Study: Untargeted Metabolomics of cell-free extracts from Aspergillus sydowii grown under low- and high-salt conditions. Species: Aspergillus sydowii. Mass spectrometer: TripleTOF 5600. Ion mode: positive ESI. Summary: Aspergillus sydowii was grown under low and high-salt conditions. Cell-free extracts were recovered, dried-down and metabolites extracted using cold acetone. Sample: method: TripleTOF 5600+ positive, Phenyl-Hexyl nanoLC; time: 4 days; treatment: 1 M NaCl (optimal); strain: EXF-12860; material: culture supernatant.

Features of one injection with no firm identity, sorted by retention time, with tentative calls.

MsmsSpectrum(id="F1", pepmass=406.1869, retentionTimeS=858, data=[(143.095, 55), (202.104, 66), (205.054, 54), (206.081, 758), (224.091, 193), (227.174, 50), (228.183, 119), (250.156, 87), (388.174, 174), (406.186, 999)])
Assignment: No formula scored well. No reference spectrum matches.

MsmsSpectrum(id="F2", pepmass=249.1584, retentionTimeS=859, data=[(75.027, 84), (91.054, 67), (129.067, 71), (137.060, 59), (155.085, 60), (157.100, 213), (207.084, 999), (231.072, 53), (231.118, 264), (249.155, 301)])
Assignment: The ion is C12H22N2NaO2+. Another ion of the same compound would help confirm this.

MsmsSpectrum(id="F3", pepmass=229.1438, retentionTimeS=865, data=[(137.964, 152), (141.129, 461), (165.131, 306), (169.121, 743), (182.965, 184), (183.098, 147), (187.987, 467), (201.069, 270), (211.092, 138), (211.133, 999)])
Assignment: Mass differences fit H2O to 211.133. Low-mass fragments fit 141.129 C9H17O+. No formula scored well. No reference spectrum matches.

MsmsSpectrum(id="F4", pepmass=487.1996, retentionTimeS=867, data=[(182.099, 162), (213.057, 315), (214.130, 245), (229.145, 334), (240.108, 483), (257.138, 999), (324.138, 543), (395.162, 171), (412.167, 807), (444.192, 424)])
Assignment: Mass differences fit HNCO to 444.192, C2H5NO2 to 412.167. No formula scored well. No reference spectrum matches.

MsmsSpectrum(id="F5", pepmass=191.1065, retentionTimeS=868, data=[(105.033, 46, "C7H5O+ loss of C5H10O"), (121.065, 191, "C8H9O+ loss of C4H6O"), (129.064, 85), (131.083, 52), (133.063, 362), (145.101, 133, "C11H13+ loss of CH2O2"), (145.125, 60), (149.951, 61), (173.096, 772, "C12H13O+ loss of H2O"), (191.107, 999, "precursor")])
Assignment: Ion formula probably C12H15O2+. Another ion of the same compound would help confirm this. (p = 0.89)

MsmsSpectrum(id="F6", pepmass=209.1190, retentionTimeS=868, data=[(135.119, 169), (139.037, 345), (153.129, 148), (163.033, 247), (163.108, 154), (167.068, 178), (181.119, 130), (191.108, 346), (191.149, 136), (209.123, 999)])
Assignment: Mass differences fit H2O to 191.108, C2H2O3 to 135.119. No formula scored well. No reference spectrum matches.

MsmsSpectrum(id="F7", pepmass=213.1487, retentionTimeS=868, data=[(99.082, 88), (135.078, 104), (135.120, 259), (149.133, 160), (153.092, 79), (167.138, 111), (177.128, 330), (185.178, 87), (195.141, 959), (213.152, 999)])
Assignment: Mass differences fit 2 H2O to 177.128, CH2O2 + H2O to 149.133. Low-mass fragments fit 149.133 C11H17+. No formula scored well. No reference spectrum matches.

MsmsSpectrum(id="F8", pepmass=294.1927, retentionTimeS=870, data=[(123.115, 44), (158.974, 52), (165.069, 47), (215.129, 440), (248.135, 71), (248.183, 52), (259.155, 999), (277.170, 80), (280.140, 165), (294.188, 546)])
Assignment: Mass differences fit H2O + NH3 to 259.155. Tentative formulas, best first: C13H28NO6+ (43% of fragment height). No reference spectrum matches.

MsmsSpectrum(id="F9", pepmass=155.1067, retentionTimeS=877, data=[(67.056, 616, "C5H7+ loss of C4H8O2"), (81.073, 184), (83.086, 50, "C6H11+ loss of C3H4O2"), (109.100, 999, "C8H13+ loss of CH2O2"), (111.079, 88), (113.943, 49), (119.088, 85), (137.097, 251, "C9H13O+ loss of H2O"), (137.133, 161), (155.106, 957, "precursor")])
Assignment: C9H15O2+; most likely C9H14O2 as [M+H]+. No structure assigned. A better scan would help confirm this. (p = 0.85)

MsmsSpectrum(id="F10", pepmass=190.1440, retentionTimeS=877, data=[(99.970, 64), (120.081, 145, "C8H10N+ loss of CH10O3"), (155.106, 999, "C9H15O2+ loss of H2O + NH3"), (173.116, 325), (190.144, 377, "precursor")])
Assignment: Ion formula probably C9H20NO3+. A better scan would help confirm this. (p = 0.73)

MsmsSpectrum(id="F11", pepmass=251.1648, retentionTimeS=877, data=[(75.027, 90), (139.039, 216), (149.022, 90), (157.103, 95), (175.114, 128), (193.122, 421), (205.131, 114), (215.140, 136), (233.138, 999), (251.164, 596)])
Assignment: C15H23O3+; most likely C15H22O3 as [M+H]+. No structure assigned.

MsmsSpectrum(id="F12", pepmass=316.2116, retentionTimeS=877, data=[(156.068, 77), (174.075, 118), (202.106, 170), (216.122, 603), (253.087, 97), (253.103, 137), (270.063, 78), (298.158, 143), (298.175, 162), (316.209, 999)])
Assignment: No formula scored well. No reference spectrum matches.

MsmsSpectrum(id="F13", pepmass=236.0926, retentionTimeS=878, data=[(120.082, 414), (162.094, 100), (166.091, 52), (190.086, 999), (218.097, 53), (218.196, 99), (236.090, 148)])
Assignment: Mass differences fit CH2O2 to 190.086. Tentative formulas, best first: C12H14NO4+ (39% of fragment height). If right, neutral C12H13NO4, [M+H]+. If C12H14NO4+: main product ions: 190.086 C11H12NO2+, 120.082 C8H10N+. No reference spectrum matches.

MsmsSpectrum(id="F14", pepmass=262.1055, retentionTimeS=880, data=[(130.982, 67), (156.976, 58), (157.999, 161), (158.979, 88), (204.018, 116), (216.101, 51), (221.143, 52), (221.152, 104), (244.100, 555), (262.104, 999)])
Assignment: Ion formula probably C12H17NNaO4+. A better scan would help confirm this.

MsmsSpectrum(id="F15", pepmass=249.1309, retentionTimeS=881, data=[(75.028, 126, "C3H7S+"), (129.071, 82, "C10H9+"), (155.085, 43, "C12H11+ loss of C3H10OS"), (157.099, 223), (203.089, 43, "C13H15S+ loss of C2H6O"), (207.082, 920, "C12H15OS+ loss of C3H6"), (231.074, 45), (231.122, 392, "C15H19S+ loss of H2O"), (231.196, 51), (249.130, 999, "precursor")])
Assignment: Ion formula probably C15H21OS+. (p = 0.83)

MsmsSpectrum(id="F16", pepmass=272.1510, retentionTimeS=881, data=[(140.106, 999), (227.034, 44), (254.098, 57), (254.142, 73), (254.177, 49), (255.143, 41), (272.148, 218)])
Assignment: No formula scored well. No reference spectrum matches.

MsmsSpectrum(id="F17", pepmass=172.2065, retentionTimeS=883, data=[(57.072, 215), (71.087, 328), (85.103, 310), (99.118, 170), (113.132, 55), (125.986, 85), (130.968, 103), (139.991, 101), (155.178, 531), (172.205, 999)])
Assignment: Ion formula probably C11H26N+. A better scan would help confirm this.

MsmsSpectrum(id="F18", pepmass=217.1075, retentionTimeS=883, data=[(69.071, 105, "C5H9+"), (89.059, 62, "C4H9O2+"), (111.117, 659, "C8H15+"), (129.070, 112), (129.128, 266, "C8H17O+ loss of C2O4"), (155.069, 135), (173.080, 209, "C8H13O4+ loss of C2H4O"), (199.094, 79), (199.167, 246), (217.107, 999, "precursor")])
Assignment: Ion formula probably C10H17O5+. The call may need more than this one scan. (p = 0.74).
Ranked candidates: 20% Lactone G (AA-DEG), O=C1CCCCC(=O)OCCOCCO1 as [M+H]+ | 6% bis(2-hydroxyethyl) hexanedioate, O=C(CCCCC(=O)OCCO)OCCO as [M+H-H2O]+ | 74% other

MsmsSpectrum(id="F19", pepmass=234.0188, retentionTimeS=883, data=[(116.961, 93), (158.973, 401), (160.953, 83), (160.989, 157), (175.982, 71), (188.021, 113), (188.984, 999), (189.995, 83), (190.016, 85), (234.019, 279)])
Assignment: Likely inorganic or metal-containing ion. A better scan would help confirm this. (p = 0.78)

MsmsSpectrum(id="F20", pepmass=147.1017, retentionTimeS=884, data=[(61.030, 307), (89.061, 999, "C4H9O2+ loss of C3H6O")])
Assignment: C7H15O3+; most likely C7H14O3 as [M+H]+. No structure assigned. (p = 0.85).
Ranked candidates for C7H14O3 [M+H]+: 7% 2-ethoxy-2,4-dimethyl-1,3-dioxolane, CCOC1(C)OCC(C)O1 | 7% 2-(ethoxymethyl)-4-methyl-1,3-dioxolane, CCOCC1OCC(C)O1 | 5% 4-ethoxy-2,2-dimethyl-1,3-dioxolane, CCOC1COC(C)(C)O1 | 81% other

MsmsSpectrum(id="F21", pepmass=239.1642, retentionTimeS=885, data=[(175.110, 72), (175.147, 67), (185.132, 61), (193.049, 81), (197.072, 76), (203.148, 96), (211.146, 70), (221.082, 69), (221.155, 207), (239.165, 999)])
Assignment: The ion is C14H23O3+.

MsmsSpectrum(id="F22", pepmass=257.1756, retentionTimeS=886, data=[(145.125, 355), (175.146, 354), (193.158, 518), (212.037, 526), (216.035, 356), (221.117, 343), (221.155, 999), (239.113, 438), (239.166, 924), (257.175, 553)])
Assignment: Ion formula probably C14H25O4+.

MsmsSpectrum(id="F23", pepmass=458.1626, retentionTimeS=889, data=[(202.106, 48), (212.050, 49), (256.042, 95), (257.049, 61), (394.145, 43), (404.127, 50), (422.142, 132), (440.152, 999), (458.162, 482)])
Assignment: Mass differences fit H2O to 440.152, 2 H2O to 422.142. No formula scored well. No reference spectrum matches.

MsmsSpectrum(id="F24", pepmass=486.2029, retentionTimeS=889, data=[(139.090, 77), (149.097, 76, "C10H13O+"), (199.119, 84, "C8H15N4O2+"), (213.060, 116), (228.147, 112), (256.141, 481), (261.067, 44), (411.171, 596, "C18H27N4O5S+ loss of C2H5NO2"), (468.319, 42), (486.203, 999, "precursor")])
Assignment: C20H32N5O7S+; most likely C20H31N5O7S as [M+H]+. No structure assigned. (p = 0.87).
Ranked candidates for C20H31N5O7S [M+H]+: 15% COc1cc(C)c(S(=O)(=O)NC(N)=NCCCC(NC(C)=O)C(=O)NCC(=O)O)c(C)c1C (in silico) | 85% other

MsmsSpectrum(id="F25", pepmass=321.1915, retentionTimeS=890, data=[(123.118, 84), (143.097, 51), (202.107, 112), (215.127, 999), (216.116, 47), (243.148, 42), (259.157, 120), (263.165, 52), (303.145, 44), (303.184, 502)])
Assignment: Tentative formulas, best first: C16H25N4O3+ (70% of fragment height). If right, neutral C16H24N4O3, [M+H]+. If C16H25N4O3+: main product ions: 303.184 C16H23N4O2+, 259.157 C14H19N4O+, 243.148 C15H19N2O+. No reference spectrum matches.

MsmsSpectrum(id="F26", pepmass=642.2568, retentionTimeS=891, data=[(173.093, 207, "C7H13N2O3+"), (213.058, 144), (240.111, 644), (337.171, 123), (367.156, 101), (395.142, 310), (470.172, 999), (567.202, 132), (567.232, 374), (642.252, 235, "precursor")])
Assignment: C26H40N7O10S+; most likely C26H39N7O10S as [M+H]+. No structure assigned. (p = 0.77).
Ranked candidates for C26H39N7O10S [M+H]+: 16% COc1cc(C)c(S(=O)(=O)NC(N)=NCCCC(NC(=O)N2CCCC2C(=O)NCC(=O)O)C(=O)NCC(=O)O)c(C)c1C (in silico) | 84% other

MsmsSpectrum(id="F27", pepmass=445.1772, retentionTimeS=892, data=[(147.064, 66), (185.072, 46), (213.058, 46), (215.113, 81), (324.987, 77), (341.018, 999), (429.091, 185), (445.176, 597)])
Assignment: Likely siloxane background ion. (p = 0.95)

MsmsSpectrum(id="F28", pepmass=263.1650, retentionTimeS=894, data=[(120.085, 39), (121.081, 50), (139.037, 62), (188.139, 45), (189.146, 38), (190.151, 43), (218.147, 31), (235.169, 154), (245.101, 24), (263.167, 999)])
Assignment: Mass differences fit CO to 235.169. No formula scored well. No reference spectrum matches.

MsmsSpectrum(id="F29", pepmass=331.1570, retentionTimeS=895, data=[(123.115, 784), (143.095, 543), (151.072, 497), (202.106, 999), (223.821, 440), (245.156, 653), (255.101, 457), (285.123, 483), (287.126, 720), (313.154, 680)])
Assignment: Mass differences fit C3H2O3 to 245.156. No formula scored well. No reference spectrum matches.

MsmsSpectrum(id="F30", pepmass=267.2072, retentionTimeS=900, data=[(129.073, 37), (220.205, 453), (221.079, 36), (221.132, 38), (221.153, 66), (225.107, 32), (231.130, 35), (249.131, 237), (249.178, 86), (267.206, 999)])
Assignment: Ion formula probably C15H27N2O2+.

MsmsSpectrum(id="F31", pepmass=574.2896, retentionTimeS=900, data=[(123.117, 27, "C9H15+"), (159.065, 89, "C7H11O4+"), (216.123, 489, "C10H18NO4+"), (242.137, 35, "C12H20NO4+"), (320.142, 29), (360.166, 626, "C16H26NO8+"), (386.177, 29), (574.288, 999, "precursor")])
Assignment: Ion formula probably C27H44NO12+. A better scan would help confirm this. (p = 0.73)

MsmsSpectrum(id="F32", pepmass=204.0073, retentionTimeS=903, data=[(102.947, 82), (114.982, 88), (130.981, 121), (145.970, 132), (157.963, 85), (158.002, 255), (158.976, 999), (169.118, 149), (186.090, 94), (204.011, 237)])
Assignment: Likely inorganic or metal-containing ion. (p = 0.80)

MsmsSpectrum(id="F33", pepmass=221.1540, retentionTimeS=904, data=[(109.105, 63), (137.098, 74), (147.119, 62), (165.091, 178, "C10H13O2+ loss of C4H8"), (175.109, 76), (175.153, 106), (193.159, 331, "C13H21O+ loss of CO"), (203.145, 37, "C14H19O+ loss of H2O"), (206.161, 80), (221.155, 999, "precursor")])
Assignment: C14H21O2+; most likely C14H20O2 as [M+H]+. No structure assigned. A better scan would help confirm this. (p = 0.81).
Ranked candidates for C14H20O2 [M+H]+: 24% 2,6-Di-tert-butyl-1,4-benzoquinone, CC(C)(C)C1=CC(=O)C=C(C(C)(C)C)C1=O | 8% 3,5-Di-tert-butyl-o-benzoquinone, CC(C)(C)C1=CC(=O)C(=O)C(C(C)(C)C)=C1 | 5% CC(C)(C)C1=CC(=O)C(C(C)(C)C)=CC1=O | 63% other

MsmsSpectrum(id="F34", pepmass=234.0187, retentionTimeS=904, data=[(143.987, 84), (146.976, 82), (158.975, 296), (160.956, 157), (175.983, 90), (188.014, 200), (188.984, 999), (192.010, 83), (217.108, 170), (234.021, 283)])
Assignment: Likely inorganic or metal-containing ion. (p = 0.80)
